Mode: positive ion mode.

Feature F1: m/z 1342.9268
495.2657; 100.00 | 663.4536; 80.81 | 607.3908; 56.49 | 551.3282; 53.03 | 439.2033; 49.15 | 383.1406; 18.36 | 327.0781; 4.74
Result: Best ion formula, uncertain: C84H130NO8P2+. This ion alone may not settle the call. Some main peaks are unassigned, so the spectrum may be mixed. Observed at 11.2 min.

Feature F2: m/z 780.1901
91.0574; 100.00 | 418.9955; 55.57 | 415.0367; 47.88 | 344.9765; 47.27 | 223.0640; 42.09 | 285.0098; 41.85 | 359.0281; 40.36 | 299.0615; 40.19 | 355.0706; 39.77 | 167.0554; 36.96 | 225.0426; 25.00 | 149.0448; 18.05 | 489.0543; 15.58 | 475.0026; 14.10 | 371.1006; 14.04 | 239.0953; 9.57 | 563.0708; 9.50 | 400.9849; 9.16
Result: Reads as siloxane background ion. Confidence 0.95. Observed at 11.2 min.

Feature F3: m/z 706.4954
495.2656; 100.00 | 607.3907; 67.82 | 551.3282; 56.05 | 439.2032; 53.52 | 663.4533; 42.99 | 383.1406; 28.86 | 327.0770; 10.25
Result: Candidate ion formulas, none certain: C44H69NO4P+ (94% of fragment height). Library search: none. Observed at 11.2 min.

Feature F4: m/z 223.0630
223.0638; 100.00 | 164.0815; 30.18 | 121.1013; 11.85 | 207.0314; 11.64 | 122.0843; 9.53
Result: Reads as siloxane background ion. This scan alone may not settle the call. Confidence 0.93. Observed at 11.2 min.

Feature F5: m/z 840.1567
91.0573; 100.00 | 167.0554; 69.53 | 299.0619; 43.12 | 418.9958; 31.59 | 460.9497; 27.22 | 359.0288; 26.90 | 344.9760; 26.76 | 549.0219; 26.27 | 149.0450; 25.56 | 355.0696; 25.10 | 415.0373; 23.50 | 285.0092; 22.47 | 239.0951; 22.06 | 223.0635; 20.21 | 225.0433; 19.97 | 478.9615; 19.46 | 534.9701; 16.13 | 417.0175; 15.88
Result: Reads as siloxane background ion. Confidence 0.95. Observed at 11.2 min.

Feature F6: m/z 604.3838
177.1273; 100.00 <C12H17O+ (piece *Cc1cc(C)c(O)c(C(C)(C)C)c1)> | 263.1642; 63.72 <C16H23O3+ (piece *CCOC(=O)CCc1cc(C)c(O)c(C(C)(C)C)c1)> | 207.1015; 55.57 <C12H15O3+> | 87.0441; 31.98 <C4H7O2+> | 121.0648; 17.22 <C8H9O+> | 441.3219; 10.16 <C25H45O6+> | 219.1379; 8.56 <C14H19O2+ (piece *C(=O)CCc1cc(C)c(O)c(C(C)(C)C)c1)> | 163.0753; 7.89 <C10H11O2+> | 427.3065; 5.30 <C24H43O6+> | 111.0439; 5.22 <C6H7O2+> | 185.0811; 3.44 | 129.0552; 3.30 | 95.0853; 3.27 | 81.0700; 3.16 | 98.9843; 2.83 | 233.1173; 2.63 | 523.2994; 2.46 | 123.1168; 2.33
Result: Likely Cc1cc(CCC(=O)OCCOCCOCCOC(=O)CCc2cc(C)c(O)c(C(C)(C)C)c2)cc(C(C)(C)C)c1O (C34H50O8, [M+NH4]+). Class: Benzene and substituted derivatives. Confidence 0.83. Observed at 11.2 min.
Ranked candidates for C34H50O8 [M+NH4]+: Cc1cc(CCC(=O)OCCOCCOCCOC(=O)CCc2cc(C)c(O)c(C(C)(C)C)c2)cc(C(C)(C)C)c1O: 83% | not listed: 17%

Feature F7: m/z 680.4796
495.2654; 100.00 <C30H40O4P+> | 439.2030; 63.53 <C26H32O4P+> | 551.3278; 46.53 <C34H48O4P+> | 607.3906; 46.48 <C38H56O4P+ (loss of C4H11N)> | 383.1404; 32.20 <C22H24O4P+> | 663.4537; 29.76 <C42H64O4P+ (loss of NH3)> | 327.0782; 12.52 <C18H16O4P+>
Result: Likely Tris(2,4-di-tert-butylphenyl)phosphate, CC(C)(C)c1ccc(OP(=O)(Oc2ccc(C(C)(C)C)cc2C(C)(C)C)Oc2ccc(C(C)(C)C)cc2C(C)(C)C)c(C(C)(C)C)c1 (C42H63O4P, [M+NH4]+). Class: Organic phosphoric acids and derivatives. Confidence 0.84. Observed at 11.3 min.
Ranked candidates for C42H63O4P [M+NH4]+: Tris(2,4-di-tert-butylphenyl)phosphate, CC(C)(C)c1ccc(OP(=O)(Oc2ccc(C(C)(C)C)cc2C(C)(C)C)Oc2ccc(C(C)(C)C)cc2C(C)(C)C)c(C(C)(C)C)c1: 84% | not listed: 16%

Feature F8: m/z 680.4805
495.2653; 100.00 <C30H40O4P+> | 439.2029; 55.18 <C26H32O4P+> | 607.3905; 48.58 <C38H56O4P+ (loss of C4H11N)> | 551.3278; 46.04 <C34H48O4P+> | 383.1404; 28.49 <C22H24O4P+> | 663.4536; 28.34 <C42H64O4P+ (loss of NH3)> | 327.0775; 12.63 <C18H16O4P+>
Result: Likely Tris(2,4-di-tert-butylphenyl)phosphate, CC(C)(C)c1ccc(OP(=O)(Oc2ccc(C(C)(C)C)cc2C(C)(C)C)Oc2ccc(C(C)(C)C)cc2C(C)(C)C)c(C(C)(C)C)c1 (C42H63O4P, [M+NH4]+). Class: Organic phosphoric acids and derivatives. Confidence 0.84. Observed at 11.4 min.
Ranked candidates for C42H63O4P [M+NH4]+: Tris(2,4-di-tert-butylphenyl)phosphate, CC(C)(C)c1ccc(OP(=O)(Oc2ccc(C(C)(C)C)cc2C(C)(C)C)Oc2ccc(C(C)(C)C)cc2C(C)(C)C)c(C(C)(C)C)c1: 84% | not listed: 16%

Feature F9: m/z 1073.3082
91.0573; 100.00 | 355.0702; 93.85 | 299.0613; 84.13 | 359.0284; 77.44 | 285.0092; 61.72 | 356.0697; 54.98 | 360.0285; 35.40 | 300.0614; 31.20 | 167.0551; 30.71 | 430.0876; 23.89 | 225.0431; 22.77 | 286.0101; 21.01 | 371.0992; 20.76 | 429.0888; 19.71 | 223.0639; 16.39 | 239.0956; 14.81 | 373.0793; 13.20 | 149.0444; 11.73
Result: Reads as siloxane background ion. Confidence 0.95. Observed at 11.4 min.

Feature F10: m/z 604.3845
177.1272; 100.00 <C12H17O+ (piece *Cc1cc(C)c(O)c(C(C)(C)C)c1)> | 263.1640; 59.38 <C16H23O3+ (piece *CCOC(=O)CCc1cc(C)c(O)c(C(C)(C)C)c1)> | 207.1015; 54.39 <C12H15O3+> | 87.0441; 35.91 <C4H7O2+> | 121.0647; 17.14 <C8H9O+> | 163.0752; 11.11 <C10H11O2+> | 219.1379; 8.25 <C14H19O2+ (piece *C(=O)CCc1cc(C)c(O)c(C(C)(C)C)c1)> | 125.0961; 3.71 | 475.2318; 3.40 | 143.1064; 2.80 | 441.3194; 2.08
Result: Likely Cc1cc(CCC(=O)OCCOCCOCCOC(=O)CCc2cc(C)c(O)c(C(C)(C)C)c2)cc(C(C)(C)C)c1O (C34H50O8, [M+NH4]+). Class: Benzene and substituted derivatives. Confidence 0.84. Observed at 11.4 min.
Ranked candidates for C34H50O8 [M+NH4]+: Cc1cc(CCC(=O)OCCOCCOCCOC(=O)CCc2cc(C)c(O)c(C(C)(C)C)c2)cc(C(C)(C)C)c1O: 84% | not listed: 16%

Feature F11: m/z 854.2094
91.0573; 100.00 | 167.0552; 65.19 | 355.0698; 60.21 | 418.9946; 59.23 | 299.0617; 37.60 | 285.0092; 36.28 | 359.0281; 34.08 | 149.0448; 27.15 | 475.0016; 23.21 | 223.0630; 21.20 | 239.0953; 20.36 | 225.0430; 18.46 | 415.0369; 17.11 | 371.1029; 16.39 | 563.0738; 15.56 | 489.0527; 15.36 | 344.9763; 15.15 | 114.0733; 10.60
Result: Reads as siloxane background ion. Confidence 0.95. Observed at 11.4 min.

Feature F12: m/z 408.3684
89.0597; 100.00 | 133.0858; 45.83 | 195.1226; 42.36 <C8H19O5+> | 391.3416; 39.18 <C22H47O5+ (loss of NH3)> | 85.1013; 15.23 <C6H13+> | 177.1120; 10.30 | 107.0702; 7.45 <C4H11O3+> | 151.0964; 6.82 <C6H15O4+> | 97.1012; 3.55 | 285.2785; 3.31 | 83.0857; 2.52
Result: [M+NH4]+ of C22H46O5; a weak lead is 2-[2-[2-(2-tetradecoxyethoxy)ethoxy]ethoxy]ethanol, CCCCCCCCCCCCCCOCCOCCOCCOCCO or something close to it. Confidence 0.69. Observed at 11.4 min.
Ranked candidates for C22H46O5 [M+NH4]+: 2-[2-[2-(2-tetradecoxyethoxy)ethoxy]ethoxy]ethanol, CCCCCCCCCCCCCCOCCOCCOCCOCCO: 69% | not listed: 31%

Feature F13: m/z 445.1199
445.1172; 100.00 <precursor> | 359.0291; 23.45 | 165.0908; 17.10 <C10H13O2+> | 91.0573; 14.55 <C4H11S+> | 167.0550; 12.33 | 95.0854; 10.11 <C7H11+> | 83.0856; 7.91 <C6H11+> | 430.0901; 7.82 | 81.0699; 6.91 <C6H9+> | 119.0856; 6.30 <C9H11+> | 133.1010; 5.98 <C10H13+> | 107.0854; 5.96 <C8H11+> | 109.1009; 5.81 <C8H13+> | 129.0697; 5.29 <C10H9+> | 121.1010; 4.77 <C9H13+> | 167.0699; 4.35 <C9H11O3+> | 173.0976; 3.79 | 84.9748; 3.62 <C3HOS+>
Result: Best ion formula, uncertain: C20H26KN2O5S+. This scan alone may not settle the call. Confidence 0.87. Observed at 11.4 min.

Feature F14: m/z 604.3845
177.1272; 100.00 <C12H17O+ (piece *Cc1cc(C)c(O)c(C(C)(C)C)c1)> | 263.1639; 73.44 <C16H23O3+ (piece *CCOC(=O)CCc1cc(C)c(O)c(C(C)(C)C)c1)> | 207.1014; 70.75 <C12H15O3+> | 87.0441; 36.40 <C4H7O2+> | 427.3044; 23.41 <C24H43O6+> | 121.0646; 16.93 <C8H9O+> | 163.0752; 14.05 <C10H11O2+> | 111.0440; 9.09 <C6H7O2+> | 219.1374; 7.43 <C14H19O2+ (piece *C(=O)CCc1cc(C)c(O)c(C(C)(C)C)c1)> | 129.0544; 5.62 <C6H9O3+> | 143.0699; 5.40 <C7H11O3+> | 115.0753; 4.69 <C6H11O2+> | 359.1703; 3.87 | 161.0807; 3.57 | 475.2321; 2.73 | 95.0854; 2.52 | 109.1013; 2.13
Result: Likely Cc1cc(CCC(=O)OCCOCCOCCOC(=O)CCc2cc(C)c(O)c(C(C)(C)C)c2)cc(C(C)(C)C)c1O (C34H50O8, [M+NH4]+). Class: Benzene and substituted derivatives. Confidence 0.83. Observed at 11.5 min.
Ranked candidates for C34H50O8 [M+NH4]+: Cc1cc(CCC(=O)OCCOCCOCCOC(=O)CCc2cc(C)c(O)c(C(C)(C)C)c2)cc(C(C)(C)C)c1O: 83% | not listed: 17%

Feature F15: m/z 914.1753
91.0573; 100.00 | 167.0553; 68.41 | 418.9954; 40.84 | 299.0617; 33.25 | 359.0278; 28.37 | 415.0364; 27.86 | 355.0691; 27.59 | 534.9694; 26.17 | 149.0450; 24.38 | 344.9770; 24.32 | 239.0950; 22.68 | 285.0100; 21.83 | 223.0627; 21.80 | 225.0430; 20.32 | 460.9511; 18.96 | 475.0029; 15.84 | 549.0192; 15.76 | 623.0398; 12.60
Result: Reads as siloxane background ion. Confidence 0.95. Observed at 11.5 min.

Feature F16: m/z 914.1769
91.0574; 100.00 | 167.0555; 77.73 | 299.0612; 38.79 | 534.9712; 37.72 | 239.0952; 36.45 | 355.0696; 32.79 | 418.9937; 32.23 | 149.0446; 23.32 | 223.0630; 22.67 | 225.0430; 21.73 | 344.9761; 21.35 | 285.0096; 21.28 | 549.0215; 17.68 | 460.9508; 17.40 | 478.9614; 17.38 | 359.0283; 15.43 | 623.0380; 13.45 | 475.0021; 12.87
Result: Reads as siloxane background ion. Confidence 0.95. Observed at 11.6 min.

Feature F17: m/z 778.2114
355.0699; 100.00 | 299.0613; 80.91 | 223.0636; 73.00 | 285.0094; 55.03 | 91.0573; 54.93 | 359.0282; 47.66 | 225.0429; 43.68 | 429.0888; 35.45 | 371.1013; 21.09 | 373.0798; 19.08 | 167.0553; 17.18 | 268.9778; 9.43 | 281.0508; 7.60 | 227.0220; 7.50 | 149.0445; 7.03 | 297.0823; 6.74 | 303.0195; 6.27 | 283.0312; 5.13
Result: Reads as siloxane background ion. Confidence 0.95. Observed at 11.6 min.

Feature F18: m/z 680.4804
495.2652; 100.00 <C30H40O4P+> | 607.3904; 66.89 <C38H56O4P+ (loss of C4H11N)> | 439.2031; 64.21 <C26H32O4P+> | 551.3291; 56.30 <C34H48O4P+> | 663.4536; 41.11 <C42H64O4P+ (loss of NH3)> | 383.1404; 28.15 <C22H24O4P+> | 327.0792; 12.32 | 89.0597; 3.86 | 147.1168; 3.17 | 95.0860; 2.75 | 460.2249; 2.26 | 176.9086; 2.02
Result: Likely Tris(2,4-di-tert-butylphenyl)phosphate, CC(C)(C)c1ccc(OP(=O)(Oc2ccc(C(C)(C)C)cc2C(C)(C)C)Oc2ccc(C(C)(C)C)cc2C(C)(C)C)c(C(C)(C)C)c1 (C42H63O4P, [M+NH4]+). Class: Organic phosphoric acids and derivatives. Confidence 0.84. Observed at 11.7 min.
Ranked candidates for C42H63O4P [M+NH4]+: Tris(2,4-di-tert-butylphenyl)phosphate, CC(C)(C)c1ccc(OP(=O)(Oc2ccc(C(C)(C)C)cc2C(C)(C)C)Oc2ccc(C(C)(C)C)cc2C(C)(C)C)c(C(C)(C)C)c1: 84% | not listed: 16%

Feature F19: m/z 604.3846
177.1273; 100.00 <C12H17O+ (piece *Cc1cc(C)c(O)c(C(C)(C)C)c1)> | 263.1641; 66.11 <C16H23O3+ (piece *CCOC(=O)CCc1cc(C)c(O)c(C(C)(C)C)c1)> | 207.1015; 58.25 <C12H15O3+> | 87.0441; 36.28 <C4H7O2+> | 121.0647; 17.79 <C8H9O+> | 163.0752; 13.61 <C10H11O2+> | 219.1379; 8.17 <C14H19O2+ (piece *C(=O)CCc1cc(C)c(O)c(C(C)(C)C)c1)> | 411.3091; 4.43 <C24H43O5+> | 475.2329; 2.30
Result: Likely Cc1cc(CCC(=O)OCCOCCOCCOC(=O)CCc2cc(C)c(O)c(C(C)(C)C)c2)cc(C(C)(C)C)c1O (C34H50O8, [M+NH4]+). Class: Benzene and substituted derivatives. Confidence 0.85. Observed at 11.7 min.
Ranked candidates for C34H50O8 [M+NH4]+: Cc1cc(CCC(=O)OCCOCCOCCOC(=O)CCc2cc(C)c(O)c(C(C)(C)C)c2)cc(C(C)(C)C)c1O: 85% | not listed: 15%

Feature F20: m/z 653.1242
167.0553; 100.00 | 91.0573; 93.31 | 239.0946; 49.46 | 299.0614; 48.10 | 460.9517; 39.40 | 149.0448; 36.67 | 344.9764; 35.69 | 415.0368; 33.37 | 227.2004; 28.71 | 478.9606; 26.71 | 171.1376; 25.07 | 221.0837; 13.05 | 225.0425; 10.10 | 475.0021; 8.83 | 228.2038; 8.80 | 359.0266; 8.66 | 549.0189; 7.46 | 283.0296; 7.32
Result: Reads as siloxane background ion. Confidence 0.95. Observed at 11.7 min.

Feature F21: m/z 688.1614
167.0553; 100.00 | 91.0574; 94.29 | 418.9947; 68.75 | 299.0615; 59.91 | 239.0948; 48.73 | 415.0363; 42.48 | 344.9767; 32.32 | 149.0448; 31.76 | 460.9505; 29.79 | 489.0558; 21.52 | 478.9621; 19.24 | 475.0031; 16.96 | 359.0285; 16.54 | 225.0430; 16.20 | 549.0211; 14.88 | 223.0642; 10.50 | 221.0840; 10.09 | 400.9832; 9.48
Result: Reads as siloxane background ion. Confidence 0.95. Observed at 11.8 min.

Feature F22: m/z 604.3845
177.1273; 100.00 <C12H17O+ (piece *Cc1cc(C)c(O)c(C(C)(C)C)c1)> | 263.1640; 56.40 <C16H23O3+ (piece *CCOC(=O)CCc1cc(C)c(O)c(C(C)(C)C)c1)> | 207.1015; 51.42 <C12H15O3+> | 87.0441; 32.96 <C4H7O2+> | 121.0647; 15.91 <C8H9O+> | 163.0753; 10.84 <C10H11O2+> | 219.1377; 7.86 <C14H19O2+ (piece *C(=O)CCc1cc(C)c(O)c(C(C)(C)C)c1)> | 475.2316; 2.31
Result: Likely Cc1cc(CCC(=O)OCCOCCOCCOC(=O)CCc2cc(C)c(O)c(C(C)(C)C)c2)cc(C(C)(C)C)c1O (C34H50O8, [M+NH4]+). Class: Benzene and substituted derivatives. Confidence 0.85. Observed at 11.8 min.
Ranked candidates for C34H50O8 [M+NH4]+: Cc1cc(CCC(=O)OCCOCCOCCOC(=O)CCc2cc(C)c(O)c(C(C)(C)C)c2)cc(C(C)(C)C)c1O: 85% | not listed: 15%

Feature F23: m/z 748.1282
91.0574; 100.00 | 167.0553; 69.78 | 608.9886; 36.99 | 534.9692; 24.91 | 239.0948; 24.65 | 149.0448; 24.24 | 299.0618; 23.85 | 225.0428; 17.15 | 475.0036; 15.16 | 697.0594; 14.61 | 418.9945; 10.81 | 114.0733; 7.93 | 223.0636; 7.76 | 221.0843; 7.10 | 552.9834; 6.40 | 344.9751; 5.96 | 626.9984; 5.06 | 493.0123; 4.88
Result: Reads as siloxane background ion. Confidence 0.95. Observed at 11.8 min.

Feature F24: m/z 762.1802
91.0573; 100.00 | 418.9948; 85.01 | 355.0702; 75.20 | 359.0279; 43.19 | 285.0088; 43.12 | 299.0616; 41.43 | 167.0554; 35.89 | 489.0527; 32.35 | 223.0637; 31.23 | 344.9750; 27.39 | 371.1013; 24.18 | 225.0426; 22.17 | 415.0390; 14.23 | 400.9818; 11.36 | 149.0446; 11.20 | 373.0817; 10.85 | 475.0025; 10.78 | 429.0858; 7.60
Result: Reads as siloxane background ion. Confidence 0.95. Observed at 11.8 min.

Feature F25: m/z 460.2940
363.3103; 100.00 <C20H43O5+ (loss of H3NO3S)> | 89.0597; 94.73 <C4H9O2+> | 133.0859; 52.69 <C6H13O3+> | 195.1224; 40.58 <C8H19O5+> | 107.0701; 9.10 <C4H11O3+> | 85.1012; 9.06 <C6H13+> | 177.1127; 7.61 <C8H17O4+> | 145.1012; 4.70 <C11H13+> | 257.2477; 4.58 <C16H33O2+> | 83.0858; 4.38 <C6H11+> | 95.0854; 4.16 <C7H11+> | 151.0968; 3.87 | 85.0650; 3.80 | 87.0931; 3.75 | 142.1594; 3.59 | 159.1393; 3.31 | 87.8875; 3.23 | 307.3473; 3.23
Result: Likely CCCCCCCCCCCCOCCOCCOCCOCCOS(=O)(=O)O or a close isomer (C20H42O8S, [M+NH4]+). Class: Organic sulfuric acids and derivatives. Confidence 0.75. Observed at 11.9 min.
Ranked candidates for C20H42O8S [M+NH4]+: CCCCCCCCCCCCOCCOCCOCCOCCOS(=O)(=O)O: 75% | not listed: 25%

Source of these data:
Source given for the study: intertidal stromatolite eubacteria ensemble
Mass spectrometer: Q Exactive
Study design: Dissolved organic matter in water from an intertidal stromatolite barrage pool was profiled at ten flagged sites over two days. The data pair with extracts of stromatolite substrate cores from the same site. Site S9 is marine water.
Sample metadata: setting: stromatolite barrage pool; method: C18 reverse phase, positive ESI, Q Exactive; material: pool water (dissolved organic matter); site: S1
Project: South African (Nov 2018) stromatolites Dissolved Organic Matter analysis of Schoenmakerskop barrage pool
